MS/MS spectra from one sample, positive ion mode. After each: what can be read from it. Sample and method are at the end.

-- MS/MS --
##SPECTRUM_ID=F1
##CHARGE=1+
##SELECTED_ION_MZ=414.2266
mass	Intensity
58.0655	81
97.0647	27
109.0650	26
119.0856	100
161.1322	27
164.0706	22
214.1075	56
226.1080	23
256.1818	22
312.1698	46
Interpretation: Fragments with one fitting formula: 161.1322 C12H17+, 119.0856 C9H11+, 109.0650 C7H9O+, 97.0647 C6H9O+, 58.0655 C3H8N+. Retention time: 0.2 min.

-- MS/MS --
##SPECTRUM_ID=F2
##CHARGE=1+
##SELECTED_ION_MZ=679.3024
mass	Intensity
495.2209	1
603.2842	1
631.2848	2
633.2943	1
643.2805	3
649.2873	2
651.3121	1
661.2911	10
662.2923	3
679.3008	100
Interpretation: Neutral losses: H2O to 661.2911, 2 H2O to 643.2805. Tentative formulas, best first: C40H43N2O8+ (58% of fragment height). Top candidate: [M+H]+ of C40H42N2O8. If C40H43N2O8+: fragment formulas: 661.2911 C40H41N2O7+, 643.2805 C40H39N2O6+, 633.2943 C39H41N2O6+, 603.2842 C38H39N2O5+. Retention time: 0.4 min.

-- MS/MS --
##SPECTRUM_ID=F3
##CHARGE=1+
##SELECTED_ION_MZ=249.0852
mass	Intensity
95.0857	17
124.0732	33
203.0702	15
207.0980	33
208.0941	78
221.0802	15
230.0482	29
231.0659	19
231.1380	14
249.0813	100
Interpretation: Fragments with one fitting formula: 95.0857 C7H11+. Retention time: 0.6 min.

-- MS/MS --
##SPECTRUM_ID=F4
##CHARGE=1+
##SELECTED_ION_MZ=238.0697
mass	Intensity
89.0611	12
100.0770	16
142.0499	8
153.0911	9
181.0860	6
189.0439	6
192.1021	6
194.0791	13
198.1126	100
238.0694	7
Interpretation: Ion formula probably C9H13NNaO5+. This ion alone may not settle the call. Much of the strong signal is not assigned to this ion. Retention time: 0.8 min.

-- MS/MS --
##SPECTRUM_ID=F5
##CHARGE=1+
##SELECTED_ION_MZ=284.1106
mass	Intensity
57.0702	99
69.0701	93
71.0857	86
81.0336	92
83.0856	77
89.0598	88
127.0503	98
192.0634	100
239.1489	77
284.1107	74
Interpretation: Fragments with one fitting formula: 127.0503 C5H7N2O2+, 89.0598 C4H9O2+, 83.0856 C6H11+, 81.0336 C5H5O+, 71.0857 C5H11+, 69.0701 C5H9+, 57.0702 C4H9+. Commonly read as 89.0598 (polyethylene glycol unit), though other structures fit. Retention time: 2.0 min.

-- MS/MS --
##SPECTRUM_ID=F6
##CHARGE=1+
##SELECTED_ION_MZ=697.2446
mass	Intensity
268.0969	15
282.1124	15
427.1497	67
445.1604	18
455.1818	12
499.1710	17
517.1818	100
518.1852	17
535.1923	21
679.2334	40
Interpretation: Neutral losses: H2O to 679.2334, C6H10O5 to 535.1923, C6H12O6 to 517.1818. Tentative formulas, best first: C31H41N2O16+ (97% of fragment height). Top candidate: [M+H]+ of C31H40N2O16. If C31H41N2O16+: main product ions: 679.2334 C31H39N2O15+, 535.1923 C25H31N2O11+, 517.1818 C25H29N2O10+, 499.1710 C25H27N2O9+, 455.1818 C24H27N2O7+, 445.1604 C22H25N2O8+, 427.1497 C22H23N2O7+, 282.1124 C17H16NO3+, 268.0969 C16H14NO3+. Retention time: 3.0 min.

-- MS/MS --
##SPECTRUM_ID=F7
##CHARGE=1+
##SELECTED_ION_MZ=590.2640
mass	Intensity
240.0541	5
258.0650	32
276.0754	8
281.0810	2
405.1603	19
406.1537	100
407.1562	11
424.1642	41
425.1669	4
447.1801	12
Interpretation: Unassigned. Retention time: 3.3 min.

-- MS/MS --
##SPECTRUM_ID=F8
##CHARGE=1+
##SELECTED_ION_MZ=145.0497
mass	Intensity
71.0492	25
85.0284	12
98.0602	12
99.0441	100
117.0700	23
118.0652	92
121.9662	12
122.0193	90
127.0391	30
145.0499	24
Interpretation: The ion is C6H9O4+. This ion alone may not settle the call. Retention time: 3.4 min.

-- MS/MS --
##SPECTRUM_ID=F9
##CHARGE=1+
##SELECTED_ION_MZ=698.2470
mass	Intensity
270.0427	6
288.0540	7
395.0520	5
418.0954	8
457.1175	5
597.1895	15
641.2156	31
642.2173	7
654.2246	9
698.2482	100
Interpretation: Not annotated. Retention time: 4.4 min.

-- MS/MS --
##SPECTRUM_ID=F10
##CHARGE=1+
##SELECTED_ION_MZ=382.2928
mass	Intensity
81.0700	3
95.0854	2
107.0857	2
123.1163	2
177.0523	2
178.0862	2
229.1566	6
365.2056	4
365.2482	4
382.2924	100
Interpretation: Ion formula probably C20H41NNaO4+. This ion alone may not settle the call. Retention time: 6.6 min.

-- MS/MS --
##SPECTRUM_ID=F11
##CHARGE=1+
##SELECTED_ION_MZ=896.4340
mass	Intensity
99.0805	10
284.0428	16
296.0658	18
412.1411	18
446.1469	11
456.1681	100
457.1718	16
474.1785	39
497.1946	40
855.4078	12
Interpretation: Fragments with one fitting formula: 99.0805 C6H11O+. Retention time: 7.4 min.

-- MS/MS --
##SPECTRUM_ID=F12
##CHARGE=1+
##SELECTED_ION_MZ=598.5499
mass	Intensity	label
67.0544	3
72.0808	2
81.0699	3
95.0856	3
98.0600	3
182.1541	5	C11H20NO+
200.1646	85	C11H22NO2+
201.1679	5
382.3675	7	C24H48NO2+
598.5517	100	C35H72N3O4+ (precursor)
Interpretation: Ion formula probably C35H72N3O4+. (p = 0.50). Retention time: 8.2 min.

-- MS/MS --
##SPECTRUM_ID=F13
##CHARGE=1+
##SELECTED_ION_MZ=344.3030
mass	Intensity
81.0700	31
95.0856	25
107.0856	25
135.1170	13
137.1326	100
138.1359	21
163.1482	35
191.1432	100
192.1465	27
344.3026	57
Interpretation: Ion formula probably C24H39O+. What was isolated is the M+1 isotope of that ion. (p = 0.73). Retention time: 9.4 min.

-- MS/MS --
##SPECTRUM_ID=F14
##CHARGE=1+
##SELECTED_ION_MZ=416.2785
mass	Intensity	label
58.0655	53	C3H8N+
119.0856	58	C9H11+
134.0964	35	C9H12N+
143.0815	23
156.1018	30	C8H14NO2+
168.1017	22	C9H14NO2+
200.0920	93	C9H14NO4+
312.1698	21
380.2590	22	C25H34NO2+ (loss of 2 H2O)
398.2706	100
Interpretation: Likely formula C25H37NO4 ([M+H]+, ion C25H38NO4+). (p = 0.95). Retention time: 10.7 min.
Candidates for C25H37NO4 [M+H]+, with the chance of each: CC1CC(C)C2C(C=CC(C3(C)OC3C)C2C(=O)C2=C(O)C(C(C)C)N(C)C2=O)C1 27%; none of these 73%

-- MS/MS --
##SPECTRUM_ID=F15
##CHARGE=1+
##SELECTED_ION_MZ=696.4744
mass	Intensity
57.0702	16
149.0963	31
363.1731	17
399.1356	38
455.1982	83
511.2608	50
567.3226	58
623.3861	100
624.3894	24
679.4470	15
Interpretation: Neutral losses: NH3 to 679.4470. Fragments with one fitting formula: 149.0963 C10H13O+, 57.0702 C4H9+. Tentative formulas, best first: C44H62N3O4+ (82% of fragment height). Retention time: 10.7 min.

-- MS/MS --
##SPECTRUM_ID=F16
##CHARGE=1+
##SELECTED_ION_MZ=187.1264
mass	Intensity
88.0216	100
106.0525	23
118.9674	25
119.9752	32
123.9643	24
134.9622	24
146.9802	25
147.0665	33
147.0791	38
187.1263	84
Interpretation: Ion formula probably C9H19N2S+. The call may need more than this one scan. Much of the strong signal is not assigned to this ion. Retention time: 11.1 min.

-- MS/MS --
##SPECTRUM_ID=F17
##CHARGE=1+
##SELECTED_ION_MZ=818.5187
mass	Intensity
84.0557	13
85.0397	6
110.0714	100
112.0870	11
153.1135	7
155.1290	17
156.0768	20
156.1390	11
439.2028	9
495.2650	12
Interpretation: Fragments with one fitting formula: 156.0768 C6H10N3O2+, 155.1290 C7H15N4+, 153.1135 C7H13N4+, 112.0870 C5H10N3+, 110.0714 C5H8N3+, 85.0397 C3H5N2O+, 84.0557 C3H6N3+. Commonly read as 110.0714 (histidine immonium), though other structures fit. Retention time: 11.2 min.

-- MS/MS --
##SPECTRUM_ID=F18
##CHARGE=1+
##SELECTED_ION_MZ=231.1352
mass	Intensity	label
122.0713	22	C6H8N3+
148.0869	27	C8H10N3+ (loss of C3H5N3)
149.0823	40	C7H9N4+ (loss of C4H6N2)
163.0977	18	C8H11N4+ (loss of C3H4N2)
174.1279	30
189.1143	30	C10H13N4+ (loss of CH2N2)
190.1088	71	C9H12N5+ (loss of C2H3N)
191.0701	67
214.1094	20	C11H12N5+ (loss of NH3)
231.1363	100	C11H15N6+ (precursor)
Interpretation: Ion formula probably C11H15N6+. (p = 0.57). Retention time: 11.8 min.

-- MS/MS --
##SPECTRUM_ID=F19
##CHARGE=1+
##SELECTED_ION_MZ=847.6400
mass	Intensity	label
67.0544	6	C5H7+
81.0700	8	C6H9+
83.0853	4	C6H11+
93.0699	5	C7H9+
95.0856	7	C7H11+
109.1015	4	C8H13+
247.1307	13	C13H20NaO3+
565.3868	14	C34H54NaO5+
567.4015	10	C34H56NaO5+
847.6399	100	C52H88NaO7+ (precursor)
Interpretation: Ion formula probably C52H88NaO7+. This ion alone may not settle the call. (p = 0.62). Retention time: 12.0 min.

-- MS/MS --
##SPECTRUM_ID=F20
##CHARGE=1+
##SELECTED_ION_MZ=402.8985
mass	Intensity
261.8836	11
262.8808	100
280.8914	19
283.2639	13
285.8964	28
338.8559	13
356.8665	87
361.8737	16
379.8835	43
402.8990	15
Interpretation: Likely inorganic or metal-containing ion. (p = 0.65). Retention time: 12.1 min.

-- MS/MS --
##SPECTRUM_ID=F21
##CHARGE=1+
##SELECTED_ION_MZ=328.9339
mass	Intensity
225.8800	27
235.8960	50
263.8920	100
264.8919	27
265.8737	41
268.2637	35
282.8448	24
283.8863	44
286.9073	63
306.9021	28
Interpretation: Likely inorganic or metal-containing ion. (p = 0.80). Retention time: 12.2 min.

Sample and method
Species: Alternaria
MS platform: Q Exactive
Run details: time: 3 weeks; extract: ethyl acetate; material: fungal culture extract; method: C18 reverse phase, positive ESI, Q Exactive
Dataset: Chemical and Genetic Fungal Diversity
